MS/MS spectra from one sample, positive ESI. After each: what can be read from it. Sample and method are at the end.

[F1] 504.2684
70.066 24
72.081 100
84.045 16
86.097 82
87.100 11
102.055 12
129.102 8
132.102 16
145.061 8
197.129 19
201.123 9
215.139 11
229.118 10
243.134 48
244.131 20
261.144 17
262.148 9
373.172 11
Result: Tentative formulas, best first: C26H38N3O7+ (score 0.12, explains 92%). Small ions: 145.061 C5H9N2O3+, 132.102 C6H14NO2+, 129.102 C6H13N2O+, 102.055 C4H8NO2+, 86.097 C5H12N+, 84.045 C4H6NO+, 72.081 C4H10N+, 70.066 C4H8N+. RT = 476 s

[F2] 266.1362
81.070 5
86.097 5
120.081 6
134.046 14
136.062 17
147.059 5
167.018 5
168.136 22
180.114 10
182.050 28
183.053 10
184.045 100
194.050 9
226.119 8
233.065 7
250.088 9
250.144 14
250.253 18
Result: Ion formula probably C12H21NNaO4+. This scan alone may not settle the call. Some main peaks are unassigned, so the spectrum may be mixed. RT = 528 s

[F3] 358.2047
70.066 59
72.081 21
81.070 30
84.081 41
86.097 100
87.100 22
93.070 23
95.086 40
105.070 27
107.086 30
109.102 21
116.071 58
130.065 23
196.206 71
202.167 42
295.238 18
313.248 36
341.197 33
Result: Tentative formulas, best first: C18H32NO4S+ (score 0.54, explains 77%). If right, neutral C18H31NO4S, [M+H]+. Under C18H32NO4S+: fragments: 196.206 C13H26N+, 130.065 C9H8N+, 116.071 C5H10NO2+, 109.102 C8H13+, 107.086 C8H11+, 105.070 C8H9+, 95.086 C7H11+, 93.070 C7H9+, 86.097 C5H12N+, 84.081 C5H10N+, 81.070 C6H9+, 72.081 C4H10N+, 70.066 C4H8N+. RT = 524 s

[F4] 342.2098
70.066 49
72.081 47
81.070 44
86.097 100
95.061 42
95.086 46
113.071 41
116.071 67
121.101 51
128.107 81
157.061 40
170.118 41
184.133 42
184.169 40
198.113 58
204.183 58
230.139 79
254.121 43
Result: Small ions: 170.118 C9H16NO2+, 128.107 C7H14NO+, 121.101 C9H13+, 116.071 C5H10NO2+, 113.071 C5H9N2O+, 95.086 C7H11+, 95.061 C5H7N2+, 86.097 C5H12N+, 81.070 C6H9+, 72.081 C4H10N+, 70.066 C4H8N+. RT = 538 s

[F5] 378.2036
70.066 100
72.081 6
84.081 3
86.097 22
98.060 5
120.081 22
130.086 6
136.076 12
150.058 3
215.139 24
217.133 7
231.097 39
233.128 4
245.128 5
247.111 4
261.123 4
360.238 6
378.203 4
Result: Tentatively Tyr-Pro-Val, CC(C)C(NC(=O)C1CCCN1C(=O)C(N)Cc1ccc(O)cc1)C(=O)O or a related isomer (C19H27N3O5, [M+H]+). RT = 465 s.
Chance of each structure for C19H27N3O5 [M+H]+: 58% Tyr-Pro-Val, CC(C)C(NC(=O)C1CCCN1C(=O)C(N)Cc1ccc(O)cc1)C(=O)O; 42% none of these
Peak formulas, by exact mass: 70.066 C4H8N+; 72.081 C4H10N+; 86.097 C5H12N+; 98.060 C5H8NO+; 120.081 C8H10N+; 130.086 C6H12NO2+; 136.076 C8H10NO+; 215.139 C10H19N2O3+; 217.133 C13H17N2O+; 231.097 C9H15N2O5+; 233.128 C13H17N2O2+; 245.128 C14H17N2O2+; 261.123 C14H17N2O3+; 378.203 precursor

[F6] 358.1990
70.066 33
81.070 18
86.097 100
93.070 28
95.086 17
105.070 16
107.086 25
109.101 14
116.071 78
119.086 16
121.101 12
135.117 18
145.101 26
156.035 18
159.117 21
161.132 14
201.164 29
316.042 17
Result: Likely formula C16H27N3O6 ([M+H]+, ion C16H28N3O6+). RT = 517 s.
Peak formulas, by exact mass: 70.066 C4H8N+; 81.070 C6H9+; 86.097 C5H12N+; 93.070 C7H9+; 95.086 C7H11+; 105.070 C8H9+; 107.086 C8H11+; 109.101 C8H13+; 116.071 C5H10NO2+; 119.086 C9H11+; 121.101 C9H13+; 135.117 C10H15+; 145.101 C11H13+; 159.117 C12H15+; 161.132 C12H17+; 201.164 C15H21+

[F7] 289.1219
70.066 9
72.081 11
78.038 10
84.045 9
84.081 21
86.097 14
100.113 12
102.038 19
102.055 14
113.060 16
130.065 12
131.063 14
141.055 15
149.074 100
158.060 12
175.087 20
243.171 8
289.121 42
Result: Tentative formulas, best first: C12H21N2O4S+ (score 0.86, explains 91%). If right, neutral C12H20N2O4S, [M+H]+. Under C12H21N2O4S+: peaks explained: 175.087 C10H11N2O+, 158.060 C10H8NO+, 149.074 C5H13N2OS+, 141.055 C7H9O3+, 131.063 C5H11N2S+, 130.065 C9H8N+, 113.060 C6H9O2+, 102.055 C4H8NO2+, 102.038 C4H8NS+, 100.113 C6H14N+, 86.097 C5H12N+, 84.081 C5H10N+, 84.045 C4H6NO+, 78.038 C2H8NS+, 72.081 C4H10N+, 70.066 C4H8N+. RT = 503 s

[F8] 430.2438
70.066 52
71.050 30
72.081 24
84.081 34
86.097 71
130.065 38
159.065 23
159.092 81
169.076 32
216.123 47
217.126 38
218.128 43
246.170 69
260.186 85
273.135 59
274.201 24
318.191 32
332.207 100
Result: Ion formula probably C21H36NO8+. This scan alone may not settle the call. RT = 496 s.
Peak formulas, by exact mass: 70.066 C4H8N+; 71.050 C4H7O+; 72.081 C4H10N+; 84.081 C5H10N+; 86.097 C5H12N+; 130.065 C9H8N+; 159.065 C7H11O4+; 216.123 C10H18NO4+; 246.170 C12H24NO4+; 260.186 C13H26NO4+; 273.135 C13H21O6+; 274.201 C14H28NO4+; 318.191 C15H28NO6+; 332.207 C16H30NO6+ loss of C5H6O2

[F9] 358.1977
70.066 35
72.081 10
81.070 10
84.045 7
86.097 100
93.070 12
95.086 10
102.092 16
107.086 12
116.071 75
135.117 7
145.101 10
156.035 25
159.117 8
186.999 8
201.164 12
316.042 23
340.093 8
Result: Likely formula C16H27N3O6 ([M+H]+, ion C16H28N3O6+). RT = 516 s.
Peak formulas, by exact mass: 70.066 C4H8N+; 72.081 C4H10N+; 81.070 C6H9+; 84.045 C4H6NO+; 86.097 C5H12N+; 93.070 C7H9+; 95.086 C7H11+; 102.092 C5H12NO+; 107.086 C8H11+; 116.071 C5H10NO2+; 135.117 C10H15+; 145.101 C11H13+; 159.117 C12H15+; 186.999 C5H3N2O6+; 201.164 C15H21+

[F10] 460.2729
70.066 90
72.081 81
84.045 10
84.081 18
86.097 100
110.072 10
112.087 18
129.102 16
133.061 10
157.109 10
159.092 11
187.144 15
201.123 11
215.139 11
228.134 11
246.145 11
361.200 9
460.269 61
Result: Small ions: 159.092 C10H11N2+, 129.102 C6H13N2O+, 112.087 C5H10N3+, 110.072 C5H8N3+, 86.097 C5H12N+, 84.081 C5H10N+, 84.045 C4H6NO+, 72.081 C4H10N+, 70.066 C4H8N+. RT = 458 s

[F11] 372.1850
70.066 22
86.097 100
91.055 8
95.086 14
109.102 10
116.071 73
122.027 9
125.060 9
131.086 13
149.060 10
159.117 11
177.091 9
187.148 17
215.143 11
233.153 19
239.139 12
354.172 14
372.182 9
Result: Tentative formulas, best first: C18H30NO5S+ (score 0.22, explains 88%). Small ions: 159.117 C12H15+, 131.086 C10H11+, 125.060 C7H9O2+, 116.071 C5H10NO2+, 109.102 C8H13+, 95.086 C7H11+, 91.055 C7H7+, 86.097 C5H12N+, 70.066 C4H8N+. RT = 523 s

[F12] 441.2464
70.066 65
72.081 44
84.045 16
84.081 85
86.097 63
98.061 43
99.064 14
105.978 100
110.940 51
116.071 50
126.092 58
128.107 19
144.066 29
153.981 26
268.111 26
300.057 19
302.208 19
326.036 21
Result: Small ions: 144.066 C6H10NO3+, 128.107 C7H14NO+, 126.092 C7H12NO+, 116.071 C5H10NO2+, 98.061 C5H8NO+, 86.097 C5H12N+, 84.081 C5H10N+, 84.045 C4H6NO+, 72.081 C4H10N+, 70.066 C4H8N+. RT = 539 s

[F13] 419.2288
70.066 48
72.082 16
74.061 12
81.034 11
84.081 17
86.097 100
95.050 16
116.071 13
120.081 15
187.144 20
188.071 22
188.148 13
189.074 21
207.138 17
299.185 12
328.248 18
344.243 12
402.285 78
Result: Small ions: 120.081 C8H10N+, 116.071 C5H10NO2+, 95.050 C6H7O+, 86.097 C5H12N+, 84.081 C5H10N+, 81.034 C5H5O+, 74.061 C3H8NO+, 72.082 C4H10N+. RT = 491 s

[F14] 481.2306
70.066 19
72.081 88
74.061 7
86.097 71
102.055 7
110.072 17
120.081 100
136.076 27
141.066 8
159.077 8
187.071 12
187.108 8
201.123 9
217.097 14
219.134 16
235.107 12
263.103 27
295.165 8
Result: Likely formula C22H32N4O8 ([M+H]+, ion C22H33N4O8+). This scan alone may not settle the call. RT = 469 s.
Chance of each structure for C22H32N4O8 [M+H]+: 9% CC(C)CC(N)C(=O)NCC(=O)NC(CCC(=O)O)C(=O)NC(Cc1ccc(O)cc1)C(=O)O (in silico); 3% CCC(C)C(N)C(=O)NCC(=O)NC(CCC(=O)O)C(=O)NC(Cc1ccc(O)cc1)C(=O)O (in silico); 88% none of these
Peak formulas, by exact mass: 70.066 C4H8N+; 72.081 C4H10N+; 74.061 C3H8NO+; 86.097 C5H12N+; 102.055 C4H8NO2+; 110.072 C5H8N3+; 120.081 C8H10N+; 136.076 C8H10NO+; 141.066 C6H9N2O2+; 159.077 C6H11N2O3+; 187.071 C7H11N2O4+; 187.108 C8H15N2O3+; 201.123 C9H17N2O3+; 217.097 C12H13N2O2+; 219.134 C9H19N2O4+; 235.107 C12H15N2O3+; 263.103 C13H15N2O4+; 295.165 C15H23N2O4+

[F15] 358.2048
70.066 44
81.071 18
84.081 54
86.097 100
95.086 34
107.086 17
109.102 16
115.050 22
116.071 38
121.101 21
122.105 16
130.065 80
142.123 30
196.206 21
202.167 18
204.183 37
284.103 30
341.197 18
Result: Tentative formulas, best first: C18H32NO4S+ (score 0.49, explains 73%). Small ions: 142.123 C8H16NO+, 130.065 C9H8N+, 121.101 C9H13+, 116.071 C5H10NO2+, 115.050 C4H7N2O2+, 109.102 C8H13+, 107.086 C8H11+, 95.086 C7H11+, 86.097 C5H12N+, 84.081 C5H10N+, 81.071 C6H9+, 70.066 C4H8N+. RT = 525 s

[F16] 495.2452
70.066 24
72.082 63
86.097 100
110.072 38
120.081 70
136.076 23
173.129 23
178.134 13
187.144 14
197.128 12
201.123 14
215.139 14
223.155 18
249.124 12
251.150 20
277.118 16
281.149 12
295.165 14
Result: Likely formula C23H34N4O8 ([M+H]+, ion C23H35N4O8+). RT = 478 s.
Peak formulas, by exact mass: 70.066 C4H8N+; 72.082 C4H10N+; 86.097 C5H12N+; 110.072 C5H8N3+; 120.081 C8H10N+; 136.076 C8H10NO+; 173.129 C8H17N2O2+; 178.134 C10H16N3+; 187.144 C9H19N2O2+; 197.128 C10H17N2O2+; 201.123 C9H17N2O3+; 215.139 C10H19N2O3+; 223.155 C11H19N4O+; 249.124 C13H17N2O3+; 251.150 C12H19N4O2+; 277.118 C14H17N2O4+; 295.165 C15H23N2O4+

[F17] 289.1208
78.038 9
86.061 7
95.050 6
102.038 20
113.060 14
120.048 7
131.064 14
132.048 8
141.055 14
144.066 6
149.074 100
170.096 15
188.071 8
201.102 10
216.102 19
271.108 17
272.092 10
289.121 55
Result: Tentative formulas, best first: C12H21N2O4S+ (score 0.78, explains 75%). If right, neutral C12H20N2O4S, [M+H]+. Under C12H21N2O4S+: fragments: 201.102 C12H13N2O+, 188.071 C11H10NO2+, 149.074 C5H13N2OS+, 144.066 C6H10NO3+, 141.055 C7H9O3+, 132.048 C5H10NOS+, 131.064 C5H11N2S+, 120.048 C4H10NOS+, 113.060 C6H9O2+, 102.038 C4H8NS+, 95.050 C6H7O+, 86.061 C4H8NO+, 78.038 C2H8NS+. RT = 514 s

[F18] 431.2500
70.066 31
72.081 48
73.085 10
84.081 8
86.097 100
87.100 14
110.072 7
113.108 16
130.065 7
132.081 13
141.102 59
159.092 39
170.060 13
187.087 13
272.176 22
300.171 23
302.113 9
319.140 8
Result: Ion formula probably C19H35N4O7+. This scan alone may not settle the call. RT = 467 s.
Peak formulas, by exact mass: 70.066 C4H8N+; 72.081 C4H10N+; 84.081 C5H10N+; 86.097 C5H12N+; 110.072 C5H8N3+; 113.108 C6H13N2+; 130.065 C9H8N+; 132.081 C9H10N+; 141.102 C7H13N2O+; 159.092 C10H11N2+; 170.060 C11H8NO+; 187.087 C11H11N2O+; 272.176 C16H22N3O+; 300.171 C17H22N3O2+

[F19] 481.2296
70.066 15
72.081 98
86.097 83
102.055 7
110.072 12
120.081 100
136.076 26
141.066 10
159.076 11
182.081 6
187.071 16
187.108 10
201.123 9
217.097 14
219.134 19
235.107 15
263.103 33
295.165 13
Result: Likely formula C22H32N4O8 ([M+H]+, ion C22H33N4O8+). Class: Polypeptides. This scan alone may not settle the call. RT = 471 s.
Chance of each structure for C22H32N4O8 [M+H]+: 10% CC(C)CC(N)C(=O)NCC(=O)NC(CCC(=O)O)C(=O)NC(Cc1ccc(O)cc1)C(=O)O (in silico); 3% CCC(C)C(N)C(=O)NCC(=O)NC(CCC(=O)O)C(=O)NC(Cc1ccc(O)cc1)C(=O)O (in silico); 87% none of these
Peak formulas, by exact mass: 70.066 C4H8N+; 72.081 C4H10N+; 86.097 C5H12N+; 102.055 C4H8NO2+; 110.072 C5H8N3+; 120.081 C8H10N+; 136.076 C8H10NO+; 141.066 C6H9N2O2+; 159.076 C6H11N2O3+; 182.081 C9H12NO3+; 187.071 C7H11N2O4+; 187.108 C8H15N2O3+; 201.123 C9H17N2O3+; 217.097 C12H13N2O2+; 219.134 C9H19N2O4+; 235.107 C12H15N2O3+; 263.103 C13H15N2O4+; 295.165 C15H23N2O4+

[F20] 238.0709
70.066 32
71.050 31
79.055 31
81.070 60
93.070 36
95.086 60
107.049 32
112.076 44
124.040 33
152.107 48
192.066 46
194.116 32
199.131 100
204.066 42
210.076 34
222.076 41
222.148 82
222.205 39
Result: Ion formula probably C11H12NO5+. This scan alone may not settle the call. RT = 528 s

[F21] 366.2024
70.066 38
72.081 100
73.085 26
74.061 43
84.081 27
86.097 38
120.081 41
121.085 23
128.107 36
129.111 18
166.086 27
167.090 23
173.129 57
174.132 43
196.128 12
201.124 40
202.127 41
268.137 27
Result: Tentatively Thr-Val-Phe, CC(C)C(NC(=O)C(N)C(C)O)C(=O)NC(Cc1ccccc1)C(=O)O or a related isomer (C18H27N3O5, [M+H]+). RT = 476 s.
Peak formulas, by exact mass: 70.066 C4H8N+; 72.081 C4H10N+; 74.061 C3H8NO+; 84.081 C5H10N+; 86.097 C5H12N+; 120.081 C8H10N+; 128.107 C7H14NO+; 166.086 C9H12NO2+; 173.129 C8H17N2O2+; 201.124 C9H17N2O3+

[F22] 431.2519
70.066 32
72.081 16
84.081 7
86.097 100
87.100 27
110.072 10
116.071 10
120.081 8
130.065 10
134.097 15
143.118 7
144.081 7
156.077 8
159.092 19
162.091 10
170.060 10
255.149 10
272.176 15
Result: Likely formula C19H34N4O7 ([M+H]+, ion C19H35N4O7+). This scan alone may not settle the call. RT = 475 s.
Peak formulas, by exact mass: 70.066 C4H8N+; 72.081 C4H10N+; 84.081 C5H10N+; 86.097 C5H12N+; 110.072 C5H8N3+; 116.071 C5H10NO2+; 120.081 C8H10N+; 130.065 C9H8N+; 134.097 C9H12N+; 143.118 C7H15N2O+; 144.081 C10H10N+; 156.077 C6H10N3O2+; 159.092 C10H11N2+; 162.091 C10H12NO+; 170.060 C11H8NO+; 255.149 C16H19N2O+; 272.176 C16H22N3O+

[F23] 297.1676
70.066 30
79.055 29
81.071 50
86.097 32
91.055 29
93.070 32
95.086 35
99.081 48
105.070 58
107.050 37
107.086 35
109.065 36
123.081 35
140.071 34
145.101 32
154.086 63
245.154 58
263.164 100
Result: Small ions: 145.101 C11H13+, 107.086 C8H11+, 105.070 C8H9+, 99.081 C6H11O+, 95.086 C7H11+, 93.070 C7H9+, 91.055 C7H7+, 86.097 C5H12N+, 81.071 C6H9+, 79.055 C6H7+, 70.066 C4H8N+. RT = 532 s

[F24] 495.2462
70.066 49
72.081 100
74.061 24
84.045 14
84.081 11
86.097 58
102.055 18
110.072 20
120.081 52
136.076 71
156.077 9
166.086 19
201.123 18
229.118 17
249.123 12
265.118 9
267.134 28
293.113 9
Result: Ion formula probably C23H35N4O8+. This scan alone may not settle the call. RT = 471 s.
Peak formulas, by exact mass: 70.066 C4H8N+; 72.081 C4H10N+; 74.061 C3H8NO+; 84.045 C4H6NO+; 84.081 C5H10N+; 86.097 C5H12N+; 102.055 C4H8NO2+; 110.072 C5H8N3+; 120.081 C8H10N+; 136.076 C8H10NO+; 156.077 C6H10N3O2+; 166.086 C9H12NO2+; 201.123 C9H17N2O3+; 229.118 C10H17N2O4+; 249.123 C13H17N2O3+; 265.118 C13H17N2O4+; 267.134 C13H19N2O4+; 293.113 C14H17N2O5+

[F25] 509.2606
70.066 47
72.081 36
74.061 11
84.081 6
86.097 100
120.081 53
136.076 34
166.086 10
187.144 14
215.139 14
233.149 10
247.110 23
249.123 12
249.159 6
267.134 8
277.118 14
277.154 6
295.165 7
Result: Ion formula probably C24H37N4O8+. RT = 481 s.
Peak formulas, by exact mass: 70.066 C4H8N+; 72.081 C4H10N+; 74.061 C3H8NO+; 84.081 C5H10N+; 86.097 C5H12N+; 120.081 C8H10N+; 136.076 C8H10NO+; 166.086 C9H12NO2+; 187.144 C9H19N2O2+; 215.139 C10H19N2O3+; 233.149 C10H21N2O4+; 247.110 C16H13N3+•; 249.123 C13H17N2O3+; 267.134 C13H19N2O4+; 277.118 C14H17N2O4+; 295.165 C15H23N2O4+

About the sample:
Species: Streptomyces clavuligerus
MS platform: Q Exactive
Extract: methanol
Genotype: nocE overexpression
Data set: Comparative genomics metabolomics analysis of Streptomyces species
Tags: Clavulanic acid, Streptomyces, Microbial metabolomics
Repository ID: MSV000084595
